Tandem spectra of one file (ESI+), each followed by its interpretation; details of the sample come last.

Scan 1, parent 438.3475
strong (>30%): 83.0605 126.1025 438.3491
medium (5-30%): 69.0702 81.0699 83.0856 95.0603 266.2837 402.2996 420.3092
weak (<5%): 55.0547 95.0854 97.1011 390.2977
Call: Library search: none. Ranked ion formulas (unconfirmed): C28H44N3O+ 0.52. Top candidate: [M+H]+ of C28H43N3O. Under C28H44N3O+: main product ions: 266.2837 C18H36N+, 126.1025 C6H12N3+, 97.1011 C7H13+, 95.0854 C7H11+, 95.0603 C5H7N2+, 83.0856 C6H11+, 83.0605 C4H7N2+, 81.0699 C6H9+, 69.0702 C5H9+. Retention 399 s.

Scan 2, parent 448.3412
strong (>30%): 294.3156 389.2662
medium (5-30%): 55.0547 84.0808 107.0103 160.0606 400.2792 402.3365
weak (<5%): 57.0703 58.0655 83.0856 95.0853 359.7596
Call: Ion formula probably C25H47NNaO4+. Another ion of the same compound would help confirm this. Retention 423 s.
Fragment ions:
  55.0547 = C4H7+
  58.0655 = C3H8N+
  83.0856 = C6H11+
  84.0808 = C5H10N+
  95.0853 = C7H11+
  107.0103 = C4H4NaO2+
  160.0606 = C6H10NO4+
  294.3156 = C20H40N+
  389.2662 = C22H38NaO4+ loss of C3H9N

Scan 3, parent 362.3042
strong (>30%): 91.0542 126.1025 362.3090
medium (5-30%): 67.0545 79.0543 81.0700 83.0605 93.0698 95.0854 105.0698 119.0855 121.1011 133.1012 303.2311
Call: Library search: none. No formula scored well. Precursor loses C3H9N to 303.2311. Small ions: 133.1012 C10H13+, 126.1025 C6H12N3+, 121.1011 C9H13+, 119.0855 C9H11+, 105.0698 C8H9+, 95.0854 C7H11+, 93.0698 C7H9+, 91.0542 C7H7+, 83.0605 C4H7N2+, 81.0700 C6H9+, 79.0543 C6H7+, 67.0545 C5H7+. Often a marker: 91.0542 (benzyl or tropylium); isomers are possible. Retention 371 s.

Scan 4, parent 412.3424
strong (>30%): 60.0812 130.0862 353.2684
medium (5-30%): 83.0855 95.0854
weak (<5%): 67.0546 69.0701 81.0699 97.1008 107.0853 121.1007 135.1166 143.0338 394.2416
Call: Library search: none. Ranked ion formulas (unconfirmed): C24H46NO4+ 0.80. Top candidate: [M+H]+ of C24H45NO4. Under C24H46NO4+: assigned ions: 353.2684 C21H37O4+, 130.0862 C6H12NO2+, 121.1007 C9H13+, 95.0854 C7H11+, 83.0855 C6H11+, 81.0699 C6H9+, 69.0701 C5H9+, 60.0812 C3H10N+. Precursor loses C3H9N to 353.2684. Retention 418 s.

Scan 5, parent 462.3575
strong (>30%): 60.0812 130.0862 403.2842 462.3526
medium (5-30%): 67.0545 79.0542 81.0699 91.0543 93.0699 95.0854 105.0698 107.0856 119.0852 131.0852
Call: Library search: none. No formula scored well. Precursor loses C3H9N to 403.2842. Small ions: 131.0852 C10H11+, 130.0862 C6H12NO2+, 119.0852 C9H11+, 107.0856 C8H11+, 105.0698 C8H9+, 95.0854 C7H11+, 93.0699 C7H9+, 91.0543 C7H7+, 81.0699 C6H9+, 79.0542 C6H7+, 67.0545 C5H7+. Retention 423 s.

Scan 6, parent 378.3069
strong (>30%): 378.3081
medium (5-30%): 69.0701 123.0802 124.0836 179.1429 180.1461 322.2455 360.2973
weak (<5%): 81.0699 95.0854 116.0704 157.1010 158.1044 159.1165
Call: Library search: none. No formula scored well. Precursor loses H2O to 360.2973, C4H8 to 322.2455. Small ions: 159.1165 C12H15+, 157.1010 C12H13+, 123.0802 C8H11O+, 116.0704 C5H10NO2+, 95.0854 C7H11+, 81.0699 C6H9+, 69.0701 C5H9+. Retention 459 s.

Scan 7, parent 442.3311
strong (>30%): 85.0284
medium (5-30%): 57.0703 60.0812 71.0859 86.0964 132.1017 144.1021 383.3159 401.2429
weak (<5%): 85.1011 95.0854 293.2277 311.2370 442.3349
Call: Ion formula probably C28H44NO3+. Retention 470 s.
Fragment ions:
  57.0703 = C4H9+
  60.0812 = C3H10N+
  71.0859 = C5H11+
  85.0284 = C4H5O2+
  85.1011 = C6H13+
  86.0964 = C5H12N+
  132.1017 = C6H14NO2+
  144.1021 = C7H14NO2+
  311.2370 = C22H31O+
  442.3349 = C28H44NO3+ precursor

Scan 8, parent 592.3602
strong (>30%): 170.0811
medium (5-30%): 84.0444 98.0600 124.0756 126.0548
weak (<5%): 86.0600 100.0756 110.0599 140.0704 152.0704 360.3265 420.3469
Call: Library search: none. Ranked ion formulas (unconfirmed): C29H55NO9P+ 0.77; C34H51NNaO6+ 0.13. Top candidate: [M+H]+ of C29H54NO9P. Under C29H55NO9P+: fragment formulas: 170.0811 C8H12NO3+, 126.0548 C6H8NO2+, 124.0756 C7H10NO+, 110.0599 C6H8NO+, 98.0600 C5H8NO+, 84.0444 C4H6NO+. Retention 428 s.

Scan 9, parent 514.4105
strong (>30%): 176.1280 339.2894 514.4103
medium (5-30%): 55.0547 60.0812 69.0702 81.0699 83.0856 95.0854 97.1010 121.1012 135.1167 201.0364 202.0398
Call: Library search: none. Ranked ion formulas (unconfirmed): C29H56NO6+ 0.83. Under C29H56NO6+: main product ions: 339.2894 C21H39O3+, 176.1280 C8H18NO3+, 135.1167 C10H15+, 121.1012 C9H13+, 97.1010 C7H13+, 95.0854 C7H11+, 83.0856 C6H11+, 81.0699 C6H9+, 69.0702 C5H9+, 55.0547 C4H7+. Retention 447 s.

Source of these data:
Source given for the study: environmental samples
Mass spectrometer: Q Exactive
This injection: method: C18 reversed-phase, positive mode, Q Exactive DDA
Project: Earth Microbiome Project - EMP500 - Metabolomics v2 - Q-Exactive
